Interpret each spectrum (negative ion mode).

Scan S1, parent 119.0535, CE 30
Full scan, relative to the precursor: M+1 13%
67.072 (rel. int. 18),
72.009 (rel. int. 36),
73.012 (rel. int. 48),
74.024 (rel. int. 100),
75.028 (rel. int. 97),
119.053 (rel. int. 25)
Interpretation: Composition C4H8NO3-; not identified further. The selected precursor is its M+1 isotope peak. It comes off at 445 s.

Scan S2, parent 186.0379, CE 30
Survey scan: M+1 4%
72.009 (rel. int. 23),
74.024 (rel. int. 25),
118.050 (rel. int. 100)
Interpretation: Ion formula probably C5H9NNaO5-. This ion alone may not settle the call. It comes off at 440 s.

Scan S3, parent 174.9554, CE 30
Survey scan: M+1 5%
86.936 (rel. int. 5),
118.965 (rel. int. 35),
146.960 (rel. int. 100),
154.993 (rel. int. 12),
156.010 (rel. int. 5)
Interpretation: Likely inorganic or metal-containing ion. It comes off at 454 s.

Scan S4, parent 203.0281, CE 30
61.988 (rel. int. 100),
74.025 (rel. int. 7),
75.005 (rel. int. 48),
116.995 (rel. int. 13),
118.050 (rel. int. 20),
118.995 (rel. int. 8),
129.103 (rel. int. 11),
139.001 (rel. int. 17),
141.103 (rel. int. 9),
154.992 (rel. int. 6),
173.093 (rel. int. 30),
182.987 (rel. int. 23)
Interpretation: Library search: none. Formula candidates: C7H5F2N2O3- 0.12. The spectrum may be mixed. It comes off at 444 s.

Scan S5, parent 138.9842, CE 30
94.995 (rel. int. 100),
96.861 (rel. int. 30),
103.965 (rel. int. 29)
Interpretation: Likely formula C3H2F2O4 ([M-H]-, ion C3HF2O4-). A better scan would help confirm this. It comes off at 448 s.
Possible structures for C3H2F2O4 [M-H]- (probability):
- 37% 2,2-difluoropropanedioic acid, O=C(O)C(F)(F)C(=O)O
- 63% other

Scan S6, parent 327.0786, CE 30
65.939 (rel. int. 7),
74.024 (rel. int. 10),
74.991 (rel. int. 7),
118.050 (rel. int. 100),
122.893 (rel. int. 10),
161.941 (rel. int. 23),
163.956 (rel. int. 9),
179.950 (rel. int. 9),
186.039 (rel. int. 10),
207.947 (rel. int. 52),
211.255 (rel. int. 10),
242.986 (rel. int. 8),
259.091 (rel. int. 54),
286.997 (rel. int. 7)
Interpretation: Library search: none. No formula scored well. The spectrum may be mixed. It comes off at 443 s.

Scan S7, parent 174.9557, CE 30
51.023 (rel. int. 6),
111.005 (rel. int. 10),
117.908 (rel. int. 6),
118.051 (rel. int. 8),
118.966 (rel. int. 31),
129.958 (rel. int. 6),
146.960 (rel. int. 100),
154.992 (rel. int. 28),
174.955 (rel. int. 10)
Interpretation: Likely inorganic or metal-containing ion. A better scan would help confirm this. It comes off at 446 s.

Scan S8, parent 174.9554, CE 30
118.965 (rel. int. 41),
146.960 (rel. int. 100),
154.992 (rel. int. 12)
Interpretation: Likely inorganic or metal-containing ion. It comes off at 432 s.

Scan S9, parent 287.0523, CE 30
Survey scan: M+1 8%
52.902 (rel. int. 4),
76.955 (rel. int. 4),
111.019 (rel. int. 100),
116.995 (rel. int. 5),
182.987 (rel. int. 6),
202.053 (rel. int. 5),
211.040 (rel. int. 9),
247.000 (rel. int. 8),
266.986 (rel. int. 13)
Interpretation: Likely formula C10H12N2O8 ([M-H]-, ion C10H11N2O8-). It comes off at 427 s.
Possible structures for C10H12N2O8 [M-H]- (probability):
- 19% Orotidine, O=C(O)c1cc(=O)[nH]c(=O)n1C1OC(CO)C(O)C1O
- 81% other

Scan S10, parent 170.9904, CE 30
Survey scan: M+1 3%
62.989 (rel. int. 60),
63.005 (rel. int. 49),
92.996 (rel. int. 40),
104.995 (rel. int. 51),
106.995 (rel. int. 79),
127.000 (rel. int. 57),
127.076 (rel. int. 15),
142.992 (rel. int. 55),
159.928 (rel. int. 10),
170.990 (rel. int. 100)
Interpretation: [M-H]- of C4H3F3O4; best candidate, uncertain: 2-(trifluoromethyl)propanedioic acid, O=C(O)C(C(=O)O)C(F)(F)F. It comes off at 447 s.

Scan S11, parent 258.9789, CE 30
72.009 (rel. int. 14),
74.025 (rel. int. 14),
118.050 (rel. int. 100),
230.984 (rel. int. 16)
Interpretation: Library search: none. Formula candidates: C4H8N2O7PS- 0.09. The spectrum may be mixed. It comes off at 435 s.

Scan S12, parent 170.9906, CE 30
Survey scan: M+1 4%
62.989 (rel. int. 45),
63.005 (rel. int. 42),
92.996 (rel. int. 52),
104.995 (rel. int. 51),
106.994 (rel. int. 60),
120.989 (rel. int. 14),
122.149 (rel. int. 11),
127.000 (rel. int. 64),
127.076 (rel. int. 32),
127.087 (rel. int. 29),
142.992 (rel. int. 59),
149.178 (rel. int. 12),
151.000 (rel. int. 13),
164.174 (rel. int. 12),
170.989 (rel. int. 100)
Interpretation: [M-H]- of C4H3F3O4; best candidate, uncertain: 2-(trifluoromethyl)propanedioic acid, O=C(O)C(C(=O)O)C(F)(F)F. It comes off at 437 s.

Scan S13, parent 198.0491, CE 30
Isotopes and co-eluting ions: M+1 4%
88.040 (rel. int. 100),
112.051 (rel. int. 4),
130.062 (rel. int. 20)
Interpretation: Likely formula C4H9N3O2 ([M-H+HCOONa]-, ion C5H9N3NaO4-). This ion alone may not settle the call. It comes off at 417 s.

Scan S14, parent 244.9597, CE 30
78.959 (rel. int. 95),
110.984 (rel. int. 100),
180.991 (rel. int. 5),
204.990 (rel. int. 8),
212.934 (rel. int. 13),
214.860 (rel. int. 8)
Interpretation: Likely inorganic or metal-containing ion. It comes off at 424 s.

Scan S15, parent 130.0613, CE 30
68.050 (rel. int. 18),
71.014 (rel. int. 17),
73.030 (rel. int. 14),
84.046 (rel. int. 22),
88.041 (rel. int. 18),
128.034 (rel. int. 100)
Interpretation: Likely formula C4H9N3O2 ([M-H]-, ion C4H8N3O2-). The spectrum may be mixed. It comes off at 427 s.

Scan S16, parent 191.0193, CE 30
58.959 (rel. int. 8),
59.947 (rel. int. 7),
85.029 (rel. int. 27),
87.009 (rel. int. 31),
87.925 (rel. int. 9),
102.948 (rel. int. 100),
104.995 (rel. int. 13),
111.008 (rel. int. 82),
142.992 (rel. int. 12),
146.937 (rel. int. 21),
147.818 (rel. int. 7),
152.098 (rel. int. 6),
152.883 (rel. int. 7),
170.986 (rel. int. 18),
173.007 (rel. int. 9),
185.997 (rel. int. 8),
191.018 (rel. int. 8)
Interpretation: Composition C6H7O7-; not identified further. A better scan would help confirm this. Some main peaks are unassigned, so the spectrum may be mixed. The spectrum may be mixed. It comes off at 449 s.

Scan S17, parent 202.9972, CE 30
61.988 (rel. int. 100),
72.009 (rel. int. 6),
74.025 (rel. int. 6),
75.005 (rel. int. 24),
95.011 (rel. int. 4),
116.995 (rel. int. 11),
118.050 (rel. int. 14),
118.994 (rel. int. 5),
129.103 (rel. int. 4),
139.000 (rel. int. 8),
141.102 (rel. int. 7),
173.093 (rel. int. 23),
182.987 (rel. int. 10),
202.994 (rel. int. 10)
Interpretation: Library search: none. No formula scored well. The spectrum may be mixed. It comes off at 443 s.

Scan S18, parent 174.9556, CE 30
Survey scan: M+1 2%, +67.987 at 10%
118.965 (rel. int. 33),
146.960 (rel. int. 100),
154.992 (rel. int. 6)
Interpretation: Likely inorganic or metal-containing ion. It comes off at 458 s.

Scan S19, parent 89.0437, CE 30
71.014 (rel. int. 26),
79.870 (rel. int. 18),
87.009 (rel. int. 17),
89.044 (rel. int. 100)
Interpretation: Ion formula probably C3H6NO2-. The selected precursor is its M+1 isotope peak. The spectrum may be mixed. It comes off at 415 s.

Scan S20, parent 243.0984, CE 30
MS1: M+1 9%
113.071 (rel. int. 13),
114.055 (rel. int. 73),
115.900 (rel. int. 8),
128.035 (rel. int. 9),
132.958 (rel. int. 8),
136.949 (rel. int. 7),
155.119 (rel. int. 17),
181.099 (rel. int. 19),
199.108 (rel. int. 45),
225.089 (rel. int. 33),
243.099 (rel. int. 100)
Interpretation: Tentatively Prolylglutamic acid, O=C(O)CCC(NC(=O)C1CCCN1)C(=O)O or a related isomer (C10H16N2O5, [M-H]-). Class: Carboxylic acids and derivatives. It comes off at 447 s.
Possible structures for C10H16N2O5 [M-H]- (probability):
- 58% Prolylglutamic acid, O=C(O)CCC(NC(=O)C1CCCN1)C(=O)O
- 42% other

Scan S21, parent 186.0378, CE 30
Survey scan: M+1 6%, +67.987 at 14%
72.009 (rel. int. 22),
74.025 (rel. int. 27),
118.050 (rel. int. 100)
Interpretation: Likely formula C4H9NO3 ([M-H+HCOONa]-, ion C5H9NNaO5-). This ion alone may not settle the call. It comes off at 435 s.

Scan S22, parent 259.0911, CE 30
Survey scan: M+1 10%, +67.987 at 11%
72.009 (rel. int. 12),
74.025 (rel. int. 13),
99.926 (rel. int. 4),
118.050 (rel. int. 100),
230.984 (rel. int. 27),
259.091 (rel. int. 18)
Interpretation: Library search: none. Formula candidates: C10H15N2O6- 0.32. It comes off at 445 s.

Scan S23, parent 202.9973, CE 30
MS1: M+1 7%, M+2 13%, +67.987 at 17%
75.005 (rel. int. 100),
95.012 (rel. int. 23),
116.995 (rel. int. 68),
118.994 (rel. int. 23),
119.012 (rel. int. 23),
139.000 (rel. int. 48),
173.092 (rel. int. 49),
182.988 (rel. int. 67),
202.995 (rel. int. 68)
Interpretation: Likely formula C5H4F4O4 ([M-H]-, ion C5H3F4O4-). It comes off at 422 s.
Possible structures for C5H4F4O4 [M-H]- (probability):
- 38% 2,2,4,4-tetrafluoropentanedioic acid, O=C(O)C(F)(F)CC(F)(F)C(=O)O
- 29% 2,2,3,3-tetrafluoropentanedioic acid, O=C(O)CC(F)(F)C(F)(F)C(=O)O
- 7% 2,2,3,4-tetrafluoropentanedioic acid, O=C(O)C(F)C(F)C(F)(F)C(=O)O
- 26% other

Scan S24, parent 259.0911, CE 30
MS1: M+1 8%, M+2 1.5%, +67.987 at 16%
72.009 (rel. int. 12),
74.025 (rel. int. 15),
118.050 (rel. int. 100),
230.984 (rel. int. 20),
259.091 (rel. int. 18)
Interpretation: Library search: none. No formula scored well. It comes off at 436 s.

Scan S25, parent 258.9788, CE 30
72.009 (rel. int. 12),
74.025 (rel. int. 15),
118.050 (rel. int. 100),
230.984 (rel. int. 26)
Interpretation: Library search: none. Formula candidates: C4H8N2O7PS- 0.08. The spectrum may be mixed. It comes off at 444 s.

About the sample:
Acquired on: Thermo Q Exactive HF hybrid Orbitrap
This injection: run type: pooled QC; material: HEK cells; chromatography: HILIC; XBridge BEH Amide (100 x 2.1mm,2.5um)
Title: Photoaffinity ligand of Cystic Fibrosis corrector VX-445 identifies SCCPDH as an off-target
